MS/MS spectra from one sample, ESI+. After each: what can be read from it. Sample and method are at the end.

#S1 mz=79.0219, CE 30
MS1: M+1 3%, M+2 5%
strong (>30%): 63.9986 79.0219 [C2H7OS+ (precursor)]
medium (5-30%): 61.0115 [C2H5S+ loss of H2O] 62.0193
weak (<5%): 56.9657 62.9908
Which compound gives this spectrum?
Ion formula probably C2H7OS+. Observed at 281 s.
Candidates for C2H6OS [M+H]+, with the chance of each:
Dimethyl sulfoxide, C[S+](C)[O-] 0.41
2-Mercaptoethanol, OCCS 0.04
something else 0.55

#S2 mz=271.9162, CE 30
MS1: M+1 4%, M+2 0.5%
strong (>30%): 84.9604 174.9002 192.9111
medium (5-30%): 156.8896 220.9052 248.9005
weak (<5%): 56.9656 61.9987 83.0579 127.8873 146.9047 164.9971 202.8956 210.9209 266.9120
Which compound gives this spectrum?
Reads as inorganic or metal-containing ion. Observed at 281 s.

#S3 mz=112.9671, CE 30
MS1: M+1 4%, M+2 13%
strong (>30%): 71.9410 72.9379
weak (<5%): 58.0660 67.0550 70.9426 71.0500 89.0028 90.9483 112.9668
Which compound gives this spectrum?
Reads as inorganic or metal-containing ion. Observed at 283 s.

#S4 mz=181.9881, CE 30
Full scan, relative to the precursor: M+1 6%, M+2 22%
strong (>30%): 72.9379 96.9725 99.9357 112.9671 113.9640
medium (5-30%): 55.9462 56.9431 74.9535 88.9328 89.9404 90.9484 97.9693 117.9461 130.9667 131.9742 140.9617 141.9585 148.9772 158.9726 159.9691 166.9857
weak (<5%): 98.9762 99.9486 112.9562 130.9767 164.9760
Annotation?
Reads as inorganic or metal-containing ion. Observed at 283 s.

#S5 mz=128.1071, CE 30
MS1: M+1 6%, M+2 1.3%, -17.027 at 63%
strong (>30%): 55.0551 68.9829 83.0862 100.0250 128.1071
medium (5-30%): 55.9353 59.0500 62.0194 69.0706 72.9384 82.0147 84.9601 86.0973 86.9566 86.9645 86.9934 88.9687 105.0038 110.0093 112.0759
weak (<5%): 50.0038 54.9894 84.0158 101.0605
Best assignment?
Ion formula probably C7H14NO+. Observed at 284 s.

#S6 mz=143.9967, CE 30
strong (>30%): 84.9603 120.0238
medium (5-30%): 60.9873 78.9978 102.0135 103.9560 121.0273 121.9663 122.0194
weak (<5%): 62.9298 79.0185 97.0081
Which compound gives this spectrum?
Reads as inorganic or metal-containing ion. The spectrum may be mixed. Observed at 284 s.

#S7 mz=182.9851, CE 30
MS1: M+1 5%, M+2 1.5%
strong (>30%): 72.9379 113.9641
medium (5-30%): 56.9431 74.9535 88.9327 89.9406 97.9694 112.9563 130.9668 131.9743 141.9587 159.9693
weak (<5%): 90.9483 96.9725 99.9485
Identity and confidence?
Reads as inorganic or metal-containing ion. Observed at 285 s.

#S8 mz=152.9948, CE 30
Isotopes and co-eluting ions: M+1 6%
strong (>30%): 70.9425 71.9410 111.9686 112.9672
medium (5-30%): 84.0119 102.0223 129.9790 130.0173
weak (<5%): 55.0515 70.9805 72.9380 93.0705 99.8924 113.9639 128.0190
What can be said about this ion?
Reads as inorganic or metal-containing ion. Observed at 286 s.

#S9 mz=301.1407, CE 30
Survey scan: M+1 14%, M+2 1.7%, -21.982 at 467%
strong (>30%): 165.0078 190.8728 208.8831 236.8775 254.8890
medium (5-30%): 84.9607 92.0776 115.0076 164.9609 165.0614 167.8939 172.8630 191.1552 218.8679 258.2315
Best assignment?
The ion is C16H22NaO4+. This ion alone may not settle the call. Much of the strong signal is not assigned to this ion. Observed at 286 s.

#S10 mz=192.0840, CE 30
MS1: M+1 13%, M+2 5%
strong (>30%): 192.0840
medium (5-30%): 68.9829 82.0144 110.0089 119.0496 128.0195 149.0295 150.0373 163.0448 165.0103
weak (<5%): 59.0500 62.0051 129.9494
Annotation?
Ion formula probably C11H14NS+. The call may need more than this one scan. Observed at 286 s.

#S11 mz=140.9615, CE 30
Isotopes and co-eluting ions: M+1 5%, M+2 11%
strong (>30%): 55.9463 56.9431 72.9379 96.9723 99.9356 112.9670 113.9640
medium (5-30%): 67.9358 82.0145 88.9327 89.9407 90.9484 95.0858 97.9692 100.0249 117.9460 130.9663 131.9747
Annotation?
Reads as inorganic or metal-containing ion. Observed at 287 s.

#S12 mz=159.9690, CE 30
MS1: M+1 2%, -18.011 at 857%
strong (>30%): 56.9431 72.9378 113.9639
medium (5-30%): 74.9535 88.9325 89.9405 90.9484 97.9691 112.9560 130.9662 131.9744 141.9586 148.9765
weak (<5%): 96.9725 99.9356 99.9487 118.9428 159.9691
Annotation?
Reads as inorganic or metal-containing ion. Observed at 287 s.

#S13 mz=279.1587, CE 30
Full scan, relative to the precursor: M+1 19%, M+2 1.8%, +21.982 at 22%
strong (>30%): 149.0234 [C8H5O3+]
medium (5-30%): 57.0708 [C4H9+]
weak (<5%): 121.0286 150.0268
Annotation?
[M+H]+ of C16H22O4; a weak lead is Dibutyl phthalate, CCCCOC(=O)c1ccccc1C(=O)OCCCC or something close to it. Likely class: Benzene and substituted derivatives. Observed at 288 s.
Candidates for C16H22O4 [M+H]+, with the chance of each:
Dibutyl phthalate, CCCCOC(=O)c1ccccc1C(=O)OCCCC 0.68
Diisobutyl phthalate, CC(C)COC(=O)c1ccccc1C(=O)OCC(C)C 0.09
something else 0.23

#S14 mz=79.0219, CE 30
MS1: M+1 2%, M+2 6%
strong (>30%): 63.9985 79.0219 [C2H7OS+ (precursor)]
medium (5-30%): 61.0115 [C2H5S+ loss of H2O] 62.0193
weak (<5%): 56.9657 62.9906
Which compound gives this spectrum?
Ion formula probably C2H7OS+. Observed at 289 s.
Candidates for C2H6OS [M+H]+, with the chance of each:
Dimethyl sulfoxide, C[S+](C)[O-] 0.41
2-Mercaptoethanol, OCCS 0.04
something else 0.55

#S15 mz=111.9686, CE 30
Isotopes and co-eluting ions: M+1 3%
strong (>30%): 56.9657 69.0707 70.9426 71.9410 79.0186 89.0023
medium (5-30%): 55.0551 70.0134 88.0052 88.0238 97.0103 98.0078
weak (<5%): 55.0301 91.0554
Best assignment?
No confident formula. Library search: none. Observed at 290 s.

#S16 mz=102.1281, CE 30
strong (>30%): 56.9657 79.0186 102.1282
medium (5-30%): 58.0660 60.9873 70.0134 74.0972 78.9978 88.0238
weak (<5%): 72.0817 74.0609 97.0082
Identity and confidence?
Ion formula probably C6H16N+. The call may need more than this one scan. Much of the strong signal is not assigned to this ion. The spectrum may be mixed. Observed at 291 s.

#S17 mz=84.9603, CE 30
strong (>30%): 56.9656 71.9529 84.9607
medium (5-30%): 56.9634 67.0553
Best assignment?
Reads as inorganic or metal-containing ion. Observed at 291 s.

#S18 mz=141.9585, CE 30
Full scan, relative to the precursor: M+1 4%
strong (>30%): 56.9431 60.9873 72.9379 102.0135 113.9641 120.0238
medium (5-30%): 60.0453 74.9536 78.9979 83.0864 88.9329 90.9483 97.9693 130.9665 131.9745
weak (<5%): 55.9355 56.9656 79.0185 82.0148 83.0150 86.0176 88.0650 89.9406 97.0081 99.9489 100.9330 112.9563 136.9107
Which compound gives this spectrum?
Reads as inorganic or metal-containing ion. Observed at 293 s.

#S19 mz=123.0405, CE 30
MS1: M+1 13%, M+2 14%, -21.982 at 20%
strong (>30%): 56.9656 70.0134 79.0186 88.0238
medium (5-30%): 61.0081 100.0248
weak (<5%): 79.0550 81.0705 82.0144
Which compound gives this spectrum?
Reads as magnesium adduct ion (MgC4H7N2O+). Observed at 295 s.

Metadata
Instrument: Thermo Q Exactive Orbitrap
Method: positive mode, reversed phase
Run type: pooled QC
This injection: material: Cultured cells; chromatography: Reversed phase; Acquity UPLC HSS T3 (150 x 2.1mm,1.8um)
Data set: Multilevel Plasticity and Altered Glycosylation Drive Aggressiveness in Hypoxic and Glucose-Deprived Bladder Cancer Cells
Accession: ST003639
